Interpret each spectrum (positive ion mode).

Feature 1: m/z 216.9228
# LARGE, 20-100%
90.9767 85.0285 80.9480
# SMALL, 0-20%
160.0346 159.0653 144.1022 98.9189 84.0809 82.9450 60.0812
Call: Reads as salt cluster ion (C2H2O4ClNa4+). It comes off at 16 s.

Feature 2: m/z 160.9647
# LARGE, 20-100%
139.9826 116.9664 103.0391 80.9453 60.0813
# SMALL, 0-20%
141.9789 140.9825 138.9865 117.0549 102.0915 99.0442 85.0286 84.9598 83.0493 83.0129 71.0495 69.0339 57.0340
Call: Likely inorganic or metal-containing ion. It comes off at 51 s.

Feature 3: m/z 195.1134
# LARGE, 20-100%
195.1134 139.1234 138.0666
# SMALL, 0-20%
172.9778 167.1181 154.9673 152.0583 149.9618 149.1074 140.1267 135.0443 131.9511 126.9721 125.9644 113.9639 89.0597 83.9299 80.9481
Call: Tentative composition C10H15N2O2+. It comes off at 120 s.

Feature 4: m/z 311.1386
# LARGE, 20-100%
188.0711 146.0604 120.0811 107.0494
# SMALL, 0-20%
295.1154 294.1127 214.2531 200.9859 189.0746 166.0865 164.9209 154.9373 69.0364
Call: Ion C18H19N2O3+, likely [M+H]+ of C18H18N2O3; structure open. It comes off at 177 s.
Chance of each structure for C18H18N2O3 [M+H]+: O=C(O)C(Cc1c[nH]c2ccccc12)NCc1ccc(O)cc1, p=14%; none of these, p=86%

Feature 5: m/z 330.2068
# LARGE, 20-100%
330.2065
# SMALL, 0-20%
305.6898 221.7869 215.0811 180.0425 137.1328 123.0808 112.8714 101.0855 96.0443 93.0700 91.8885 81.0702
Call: Tentative composition C20H28NO3+. It comes off at 222 s.

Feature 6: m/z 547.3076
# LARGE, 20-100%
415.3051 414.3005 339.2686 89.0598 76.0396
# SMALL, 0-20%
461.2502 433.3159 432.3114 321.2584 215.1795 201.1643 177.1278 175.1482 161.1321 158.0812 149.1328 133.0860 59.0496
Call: Composition C26H47N2O8S+; not identified further. Likely class: Steroids and steroid derivatives. It comes off at 237 s.

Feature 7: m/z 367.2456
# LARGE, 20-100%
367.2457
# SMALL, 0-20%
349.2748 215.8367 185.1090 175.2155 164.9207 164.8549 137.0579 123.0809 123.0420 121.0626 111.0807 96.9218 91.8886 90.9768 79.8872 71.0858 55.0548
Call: Tentative composition C19H36NaO5+. This ion alone may not settle the call. It comes off at 321 s.

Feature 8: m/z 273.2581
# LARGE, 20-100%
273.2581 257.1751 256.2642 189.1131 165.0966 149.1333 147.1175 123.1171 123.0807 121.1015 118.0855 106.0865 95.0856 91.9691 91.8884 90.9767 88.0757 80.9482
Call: Composition C20H33+; not identified further. A better scan would help confirm this. Much of the strong signal is not assigned to this ion. It comes off at 333 s.

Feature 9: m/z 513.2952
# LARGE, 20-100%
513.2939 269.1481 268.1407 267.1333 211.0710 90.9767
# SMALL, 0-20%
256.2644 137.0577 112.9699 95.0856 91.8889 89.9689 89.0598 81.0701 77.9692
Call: Low-mass fragments fit 95.0856 C7H11+, 89.0598 C4H9O2+, 81.0701 C6H9+. It comes off at 409 s.

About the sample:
Organism: Homo sapiens
Acquired on: Q Exactive
Study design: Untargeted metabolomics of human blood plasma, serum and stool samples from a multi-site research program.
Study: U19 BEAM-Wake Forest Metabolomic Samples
